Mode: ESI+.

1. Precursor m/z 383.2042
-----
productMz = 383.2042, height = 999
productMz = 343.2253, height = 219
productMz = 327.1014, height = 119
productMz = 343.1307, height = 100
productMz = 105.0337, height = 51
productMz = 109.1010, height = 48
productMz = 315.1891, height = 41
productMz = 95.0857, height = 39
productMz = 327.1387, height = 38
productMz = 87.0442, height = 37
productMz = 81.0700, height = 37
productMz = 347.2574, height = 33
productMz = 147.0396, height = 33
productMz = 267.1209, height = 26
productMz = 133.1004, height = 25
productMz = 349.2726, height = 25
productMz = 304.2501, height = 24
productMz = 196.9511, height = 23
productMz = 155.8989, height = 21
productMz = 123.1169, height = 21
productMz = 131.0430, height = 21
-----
The ion is C18H32NaO7+. This scan alone may not settle the call. Observed at 10.6 min.

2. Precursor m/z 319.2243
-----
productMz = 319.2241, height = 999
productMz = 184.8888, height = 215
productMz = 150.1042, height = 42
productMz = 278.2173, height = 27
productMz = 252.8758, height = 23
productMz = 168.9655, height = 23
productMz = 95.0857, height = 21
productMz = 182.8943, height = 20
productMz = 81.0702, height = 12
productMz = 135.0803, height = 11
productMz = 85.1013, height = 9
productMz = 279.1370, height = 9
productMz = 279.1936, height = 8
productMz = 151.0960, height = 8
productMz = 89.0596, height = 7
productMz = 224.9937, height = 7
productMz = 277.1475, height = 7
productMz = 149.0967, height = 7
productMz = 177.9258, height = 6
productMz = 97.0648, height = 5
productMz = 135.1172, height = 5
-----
The ion is C18H32NaO3+. Another ion of the same compound would help confirm this. Observed at 10.6 min.

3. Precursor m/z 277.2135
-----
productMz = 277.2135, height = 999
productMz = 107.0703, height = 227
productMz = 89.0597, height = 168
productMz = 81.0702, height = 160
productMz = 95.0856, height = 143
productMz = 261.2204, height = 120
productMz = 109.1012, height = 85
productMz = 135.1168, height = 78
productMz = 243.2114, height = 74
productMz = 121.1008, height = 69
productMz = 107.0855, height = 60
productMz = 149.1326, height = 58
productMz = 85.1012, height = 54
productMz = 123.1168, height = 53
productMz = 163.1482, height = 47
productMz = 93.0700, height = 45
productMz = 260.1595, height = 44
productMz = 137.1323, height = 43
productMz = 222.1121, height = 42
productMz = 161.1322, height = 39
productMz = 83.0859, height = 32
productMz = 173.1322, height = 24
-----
Small ions: 137.1323 C10H17+, 123.1168 C9H15+, 109.1012 C8H13+, 107.0703 C4H11O3+, 95.0856 C7H11+, 89.0597 C4H9O2+, 85.1012 C6H13+, 83.0859 C6H11+, 81.0702 C6H9+. Often a marker: 89.0597 (polyethylene glycol unit); isomers are possible. Observed at 10.7 min.

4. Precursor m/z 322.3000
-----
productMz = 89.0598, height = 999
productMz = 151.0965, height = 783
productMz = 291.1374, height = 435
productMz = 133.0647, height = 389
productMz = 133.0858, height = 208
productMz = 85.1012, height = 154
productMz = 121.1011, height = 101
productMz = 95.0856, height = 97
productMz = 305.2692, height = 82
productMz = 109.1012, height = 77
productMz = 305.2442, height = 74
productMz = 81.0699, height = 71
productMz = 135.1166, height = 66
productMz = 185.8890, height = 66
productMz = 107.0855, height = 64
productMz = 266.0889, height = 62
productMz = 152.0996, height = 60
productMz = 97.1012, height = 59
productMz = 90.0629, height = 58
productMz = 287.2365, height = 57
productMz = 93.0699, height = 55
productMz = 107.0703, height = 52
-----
Small ions: 121.1011 C9H13+, 109.1012 C8H13+, 107.0855 C8H11+, 107.0703 C4H11O3+, 97.1012 C7H13+, 95.0856 C7H11+, 93.0699 C7H9+, 89.0598 C4H9O2+, 85.1012 C6H13+, 81.0699 C6H9+. Often a marker: 89.0598 (polyethylene glycol unit); isomers are possible. Observed at 10.7 min.

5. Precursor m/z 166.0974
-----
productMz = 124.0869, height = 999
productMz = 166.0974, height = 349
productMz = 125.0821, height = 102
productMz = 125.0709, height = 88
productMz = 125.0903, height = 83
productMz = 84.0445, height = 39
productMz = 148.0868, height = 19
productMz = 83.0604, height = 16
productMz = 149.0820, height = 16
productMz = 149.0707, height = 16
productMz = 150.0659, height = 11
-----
Likely formula C8H11N3O ([M+H]+, ion C8H12N3O+). Observed at 10.7 min.
Fragment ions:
  166.0974 = C8H12N3O+ (precursor)
  125.0709 = C6H9N2O+
  124.0869 = C6H10N3+
Candidates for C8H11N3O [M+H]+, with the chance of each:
  N-(2,5-dimethylpyrimidin-4-yl)acetamide, CC(=O)Nc1nc(C)ncc1C (in silico), p=0.09
  CC(=O)Nc1cnc(C)nc1C (in silico), p=0.04
  CC(=O)Nc1nc(C)cnc1C (in silico), p=0.04
  not listed, p=0.83

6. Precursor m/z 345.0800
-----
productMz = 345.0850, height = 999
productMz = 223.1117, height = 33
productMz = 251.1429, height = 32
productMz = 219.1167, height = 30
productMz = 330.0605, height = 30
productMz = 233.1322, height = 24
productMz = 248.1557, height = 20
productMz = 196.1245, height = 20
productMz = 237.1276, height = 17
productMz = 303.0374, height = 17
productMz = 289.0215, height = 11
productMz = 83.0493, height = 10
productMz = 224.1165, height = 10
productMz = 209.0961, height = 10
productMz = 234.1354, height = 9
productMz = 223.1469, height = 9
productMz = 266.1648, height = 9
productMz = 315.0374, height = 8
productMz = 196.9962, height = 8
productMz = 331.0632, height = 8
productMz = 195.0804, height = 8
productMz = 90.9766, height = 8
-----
Formula candidates: C20H19Cl2O+, score 0.10. Small ions: 83.0493 C5H7O+. Observed at 10.7 min.

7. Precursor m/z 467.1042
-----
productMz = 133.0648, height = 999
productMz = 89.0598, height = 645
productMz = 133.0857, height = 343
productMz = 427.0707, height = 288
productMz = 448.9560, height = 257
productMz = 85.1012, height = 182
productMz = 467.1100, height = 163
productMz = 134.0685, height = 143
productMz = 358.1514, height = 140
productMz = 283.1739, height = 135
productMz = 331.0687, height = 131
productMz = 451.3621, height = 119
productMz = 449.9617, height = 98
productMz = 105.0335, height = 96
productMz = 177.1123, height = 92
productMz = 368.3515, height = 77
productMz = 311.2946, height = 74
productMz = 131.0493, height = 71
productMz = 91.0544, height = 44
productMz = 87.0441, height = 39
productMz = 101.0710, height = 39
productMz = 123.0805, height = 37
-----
Small ions: 89.0598 C4H9O2+, 85.1012 C6H13+. Often a marker: 89.0598 (polyethylene glycol unit); isomers are possible. Observed at 10.7 min.

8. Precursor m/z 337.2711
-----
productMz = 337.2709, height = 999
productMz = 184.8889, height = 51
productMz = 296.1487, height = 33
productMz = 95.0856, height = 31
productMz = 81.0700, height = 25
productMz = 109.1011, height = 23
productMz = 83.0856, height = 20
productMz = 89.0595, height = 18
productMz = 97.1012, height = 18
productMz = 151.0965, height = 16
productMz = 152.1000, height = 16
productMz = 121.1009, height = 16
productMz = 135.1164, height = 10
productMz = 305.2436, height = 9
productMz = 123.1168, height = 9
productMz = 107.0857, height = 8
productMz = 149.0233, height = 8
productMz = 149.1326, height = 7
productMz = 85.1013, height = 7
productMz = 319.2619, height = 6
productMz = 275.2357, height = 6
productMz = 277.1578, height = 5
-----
Mass differences fit CH4O to 305.2436. Small ions: 135.1164 C10H15+, 123.1168 C9H15+, 121.1009 C9H13+, 109.1011 C8H13+, 107.0857 C8H11+, 97.1012 C7H13+, 95.0856 C7H11+, 89.0595 C4H9O2+, 85.1013 C6H13+, 83.0856 C6H11+, 81.0700 C6H9+. Often a marker: 89.0595 (polyethylene glycol unit); isomers are possible. Observed at 10.7 min.

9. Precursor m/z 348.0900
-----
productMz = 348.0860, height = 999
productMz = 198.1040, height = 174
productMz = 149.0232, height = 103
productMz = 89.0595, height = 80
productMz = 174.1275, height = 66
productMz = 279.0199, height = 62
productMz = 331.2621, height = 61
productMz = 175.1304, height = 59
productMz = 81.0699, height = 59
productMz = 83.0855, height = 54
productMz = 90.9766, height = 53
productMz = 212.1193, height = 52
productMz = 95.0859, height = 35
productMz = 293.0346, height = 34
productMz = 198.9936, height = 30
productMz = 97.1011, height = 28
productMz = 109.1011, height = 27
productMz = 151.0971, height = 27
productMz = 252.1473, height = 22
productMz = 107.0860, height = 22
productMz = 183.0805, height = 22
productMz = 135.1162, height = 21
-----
Formula candidates: C17H18NO5S+, score 0.71. Top candidate: [M+H]+ of C17H17NO5S. If C17H18NO5S+: fragments: 183.0805 C13H11O+, 149.0232 C8H5O3+, 109.1011 C8H13+, 107.0860 C8H11+, 97.1011 C7H13+, 95.0859 C7H11+, 83.0855 C6H11+, 81.0699 C6H9+. Observed at 10.8 min.

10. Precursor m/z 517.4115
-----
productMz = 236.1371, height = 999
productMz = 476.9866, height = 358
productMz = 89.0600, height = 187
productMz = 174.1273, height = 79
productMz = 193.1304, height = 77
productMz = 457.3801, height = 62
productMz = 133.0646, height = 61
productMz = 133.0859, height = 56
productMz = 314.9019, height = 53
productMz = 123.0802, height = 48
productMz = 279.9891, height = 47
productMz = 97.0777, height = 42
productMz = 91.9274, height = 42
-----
Small ions: 174.1273 C12H16N+, 89.0600 C4H9O2+. Often a marker: 89.0600 (polyethylene glycol unit); isomers are possible. Observed at 10.8 min.

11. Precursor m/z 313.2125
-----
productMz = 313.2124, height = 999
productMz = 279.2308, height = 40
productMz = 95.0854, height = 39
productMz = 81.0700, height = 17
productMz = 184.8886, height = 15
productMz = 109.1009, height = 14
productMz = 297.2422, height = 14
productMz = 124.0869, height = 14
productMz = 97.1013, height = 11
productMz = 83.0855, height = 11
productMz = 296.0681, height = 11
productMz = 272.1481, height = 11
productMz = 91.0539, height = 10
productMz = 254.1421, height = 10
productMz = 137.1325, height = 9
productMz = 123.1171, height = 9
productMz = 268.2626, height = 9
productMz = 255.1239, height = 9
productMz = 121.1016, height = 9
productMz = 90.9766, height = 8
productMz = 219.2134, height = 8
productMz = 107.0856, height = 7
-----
The ion is C19H30NaO2+. Another ion of the same compound would help confirm this. Observed at 10.8 min.
Fragment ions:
  313.2124 = C19H30NaO2+ (precursor)
  137.1325 = C10H17+
  123.1171 = C9H15+
  121.1016 = C9H13+
  109.1009 = C8H13+
  107.0856 = C8H11+
  97.1013 = C7H13+
  95.0854 = C7H11+
  91.0539 = C7H7+
  83.0855 = C6H11+
  81.0700 = C6H9+

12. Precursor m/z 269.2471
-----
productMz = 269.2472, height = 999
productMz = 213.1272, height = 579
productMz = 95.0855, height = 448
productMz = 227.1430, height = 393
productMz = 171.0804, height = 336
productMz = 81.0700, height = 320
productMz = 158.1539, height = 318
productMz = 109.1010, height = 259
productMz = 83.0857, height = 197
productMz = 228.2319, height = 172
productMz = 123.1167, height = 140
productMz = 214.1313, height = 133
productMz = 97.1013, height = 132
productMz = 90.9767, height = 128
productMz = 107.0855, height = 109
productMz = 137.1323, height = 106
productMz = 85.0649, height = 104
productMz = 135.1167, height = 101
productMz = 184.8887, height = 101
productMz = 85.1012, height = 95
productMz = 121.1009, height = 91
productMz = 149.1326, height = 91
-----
The ion is C17H33O2+. Observed at 10.8 min.
Fragment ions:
  269.2472 = C17H33O2+ (precursor)
  137.1323 = C10H17+
  135.1167 = C10H15+
  123.1167 = C9H15+
  121.1009 = C9H13+
  109.1010 = C8H13+
  107.0855 = C8H11+
  97.1013 = C7H13+
  95.0855 = C7H11+
  85.1012 = C6H13+
  85.0649 = C5H9O+
  83.0857 = C6H11+
  81.0700 = C6H9+

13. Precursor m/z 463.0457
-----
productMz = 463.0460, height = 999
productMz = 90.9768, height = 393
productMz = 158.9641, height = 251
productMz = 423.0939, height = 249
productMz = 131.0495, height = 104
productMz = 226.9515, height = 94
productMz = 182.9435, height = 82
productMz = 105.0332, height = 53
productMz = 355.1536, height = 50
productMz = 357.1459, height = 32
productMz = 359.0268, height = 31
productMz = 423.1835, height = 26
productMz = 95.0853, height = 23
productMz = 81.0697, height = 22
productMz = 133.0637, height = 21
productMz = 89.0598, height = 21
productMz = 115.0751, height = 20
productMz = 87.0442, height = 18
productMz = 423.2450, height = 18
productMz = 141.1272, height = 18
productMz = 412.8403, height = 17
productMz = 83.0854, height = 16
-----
Small ions: 95.0853 C7H11+, 89.0598 C4H9O2+, 81.0697 C6H9+. Observed at 10.8 min.

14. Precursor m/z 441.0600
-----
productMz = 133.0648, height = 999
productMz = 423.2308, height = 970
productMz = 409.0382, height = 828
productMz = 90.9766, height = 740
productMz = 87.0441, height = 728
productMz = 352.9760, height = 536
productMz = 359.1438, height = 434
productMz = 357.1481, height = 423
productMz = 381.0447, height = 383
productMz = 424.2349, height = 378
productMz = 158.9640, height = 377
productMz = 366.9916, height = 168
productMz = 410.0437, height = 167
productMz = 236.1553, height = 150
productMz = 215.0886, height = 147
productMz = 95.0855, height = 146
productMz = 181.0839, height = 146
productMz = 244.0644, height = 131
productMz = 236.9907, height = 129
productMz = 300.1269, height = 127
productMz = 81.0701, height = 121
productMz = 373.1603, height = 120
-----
Small ions: 95.0855 C7H11+, 87.0441 C4H7O2+, 81.0701 C6H9+. Observed at 10.8 min.

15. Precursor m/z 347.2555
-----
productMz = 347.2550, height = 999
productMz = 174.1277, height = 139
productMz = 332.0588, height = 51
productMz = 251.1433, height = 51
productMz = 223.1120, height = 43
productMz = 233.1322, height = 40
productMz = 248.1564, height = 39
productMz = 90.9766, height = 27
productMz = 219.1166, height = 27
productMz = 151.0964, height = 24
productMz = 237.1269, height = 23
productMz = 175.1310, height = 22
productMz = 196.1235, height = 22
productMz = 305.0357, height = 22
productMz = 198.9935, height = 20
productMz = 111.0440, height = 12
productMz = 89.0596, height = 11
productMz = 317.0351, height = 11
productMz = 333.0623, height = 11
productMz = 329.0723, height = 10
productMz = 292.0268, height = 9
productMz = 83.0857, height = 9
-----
Tentative composition C20H36NaO3+. Another ion of the same compound would help confirm this. Observed at 10.8 min.

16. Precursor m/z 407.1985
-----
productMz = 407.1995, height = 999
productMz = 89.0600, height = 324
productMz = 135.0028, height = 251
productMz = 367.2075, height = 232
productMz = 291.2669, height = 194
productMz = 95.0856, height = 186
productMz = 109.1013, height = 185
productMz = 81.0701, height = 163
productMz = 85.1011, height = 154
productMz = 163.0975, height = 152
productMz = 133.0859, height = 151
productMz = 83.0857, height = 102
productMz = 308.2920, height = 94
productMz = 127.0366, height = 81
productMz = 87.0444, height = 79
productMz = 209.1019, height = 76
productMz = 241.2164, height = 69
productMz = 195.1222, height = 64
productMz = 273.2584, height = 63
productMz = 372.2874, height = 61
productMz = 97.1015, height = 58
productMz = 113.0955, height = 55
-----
Small ions: 109.1013 C8H13+, 97.1015 C7H13+, 95.0856 C7H11+, 89.0600 C4H9O2+, 87.0444 C4H7O2+, 85.1011 C6H13+, 83.0857 C6H11+, 81.0701 C6H9+. Often a marker: 89.0600 (polyethylene glycol unit); isomers are possible. Observed at 10.8 min.

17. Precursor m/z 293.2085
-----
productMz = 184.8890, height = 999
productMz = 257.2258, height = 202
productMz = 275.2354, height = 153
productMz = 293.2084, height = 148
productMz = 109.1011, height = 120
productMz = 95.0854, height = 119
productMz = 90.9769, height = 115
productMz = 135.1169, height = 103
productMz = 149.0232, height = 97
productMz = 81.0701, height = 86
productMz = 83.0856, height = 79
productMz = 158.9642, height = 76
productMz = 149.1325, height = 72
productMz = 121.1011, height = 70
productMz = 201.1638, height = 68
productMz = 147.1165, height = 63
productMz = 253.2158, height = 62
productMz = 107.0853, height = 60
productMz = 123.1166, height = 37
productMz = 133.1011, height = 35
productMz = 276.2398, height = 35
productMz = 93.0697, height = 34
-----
Small ions: 109.1011 C8H13+, 95.0854 C7H11+, 83.0856 C6H11+, 81.0701 C6H9+. Observed at 10.9 min.

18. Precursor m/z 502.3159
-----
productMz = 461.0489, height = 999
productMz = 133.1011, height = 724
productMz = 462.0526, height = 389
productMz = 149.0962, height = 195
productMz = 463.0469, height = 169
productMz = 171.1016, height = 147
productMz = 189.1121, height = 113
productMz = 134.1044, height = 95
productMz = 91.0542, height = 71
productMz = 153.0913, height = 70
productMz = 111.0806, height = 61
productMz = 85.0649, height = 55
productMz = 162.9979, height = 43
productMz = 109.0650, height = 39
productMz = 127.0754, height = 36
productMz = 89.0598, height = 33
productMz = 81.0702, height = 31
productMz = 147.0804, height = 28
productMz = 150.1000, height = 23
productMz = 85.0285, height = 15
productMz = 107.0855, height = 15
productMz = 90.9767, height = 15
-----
The ion is C29H44NO6+. Much of the strong signal is not assigned to this ion. Observed at 10.9 min.

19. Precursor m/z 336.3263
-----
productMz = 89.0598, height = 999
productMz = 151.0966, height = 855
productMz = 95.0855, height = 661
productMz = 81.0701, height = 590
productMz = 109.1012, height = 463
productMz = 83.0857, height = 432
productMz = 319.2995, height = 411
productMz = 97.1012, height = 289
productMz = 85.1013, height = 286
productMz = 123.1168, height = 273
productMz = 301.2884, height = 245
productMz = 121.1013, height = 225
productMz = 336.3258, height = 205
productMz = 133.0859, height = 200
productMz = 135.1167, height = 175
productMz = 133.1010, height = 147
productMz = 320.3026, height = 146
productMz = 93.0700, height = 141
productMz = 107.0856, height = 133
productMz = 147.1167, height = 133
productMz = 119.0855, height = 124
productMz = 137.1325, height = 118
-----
Tentative composition C22H42NO+. Observed at 10.9 min.
Fragment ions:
  336.3258 = C22H42NO+ (precursor)
  319.2995 = C22H39O+
  301.2884 = C22H37+
  147.1167 = C11H15+
  137.1325 = C10H17+
  135.1167 = C10H15+
  133.1010 = C10H13+
  123.1168 = C9H15+
  121.1013 = C9H13+
  119.0855 = C9H11+
  109.1012 = C8H13+
  107.0856 = C8H11+
  97.1012 = C7H13+
  95.0855 = C7H11+
  93.0700 = C7H9+
  85.1013 = C6H13+
  83.0857 = C6H11+
  81.0701 = C6H9+

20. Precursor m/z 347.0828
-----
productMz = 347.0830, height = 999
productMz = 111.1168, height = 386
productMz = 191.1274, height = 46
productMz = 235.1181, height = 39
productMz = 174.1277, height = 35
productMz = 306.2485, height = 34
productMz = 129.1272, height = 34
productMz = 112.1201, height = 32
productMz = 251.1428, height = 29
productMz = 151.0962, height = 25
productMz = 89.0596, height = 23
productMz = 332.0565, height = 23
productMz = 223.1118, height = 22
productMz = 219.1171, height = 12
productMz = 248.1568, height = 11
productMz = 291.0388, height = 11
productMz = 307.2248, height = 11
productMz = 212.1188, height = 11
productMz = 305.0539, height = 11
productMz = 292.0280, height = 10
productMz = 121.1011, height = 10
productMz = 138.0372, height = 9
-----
Small ions: 111.1168 C8H15+, 89.0596 C4H9O2+. Observed at 10.9 min.

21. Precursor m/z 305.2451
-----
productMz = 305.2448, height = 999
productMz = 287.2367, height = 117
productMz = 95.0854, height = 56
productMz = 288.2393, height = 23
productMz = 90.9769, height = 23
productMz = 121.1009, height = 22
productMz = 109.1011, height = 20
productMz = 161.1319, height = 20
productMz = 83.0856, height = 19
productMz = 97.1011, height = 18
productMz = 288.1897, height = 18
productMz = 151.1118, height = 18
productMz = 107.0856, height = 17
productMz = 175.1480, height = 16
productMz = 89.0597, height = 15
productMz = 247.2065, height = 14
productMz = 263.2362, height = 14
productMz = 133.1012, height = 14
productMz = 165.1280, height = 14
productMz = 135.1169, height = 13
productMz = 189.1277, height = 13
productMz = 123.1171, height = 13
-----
The ion is C18H34NaO2+. Another ion of the same compound would help confirm this. Observed at 11.0 min.
Fragment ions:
  305.2448 = C18H34NaO2+ (precursor)
  263.2362 = C18H31O+
  165.1280 = C11H17O+
  161.1319 = C12H17+
  151.1118 = C10H15O+
  135.1169 = C10H15+
  133.1012 = C10H13+
  123.1171 = C9H15+
  121.1009 = C9H13+
  109.1011 = C8H13+
  107.0856 = C8H11+
  97.1011 = C7H13+
  95.0854 = C7H11+
  83.0856 = C6H11+

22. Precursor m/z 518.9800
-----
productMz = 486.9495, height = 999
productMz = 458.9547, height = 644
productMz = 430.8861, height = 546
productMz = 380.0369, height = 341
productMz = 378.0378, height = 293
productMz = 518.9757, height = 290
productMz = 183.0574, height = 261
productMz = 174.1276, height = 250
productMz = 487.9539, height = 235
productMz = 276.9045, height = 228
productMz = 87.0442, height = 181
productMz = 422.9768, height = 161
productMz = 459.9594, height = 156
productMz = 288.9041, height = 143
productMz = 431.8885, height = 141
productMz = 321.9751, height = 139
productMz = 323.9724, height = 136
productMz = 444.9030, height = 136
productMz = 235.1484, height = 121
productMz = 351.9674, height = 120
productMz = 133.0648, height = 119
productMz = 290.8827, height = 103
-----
Small ions: 174.1276 C12H16N+, 87.0442 C4H7O2+. Observed at 11.0 min.

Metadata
Mass spectrometer: Q Exactive
Sample: run type: blank; method: positive mode
Project: Marine DOM Hawaii K-Bay Survey
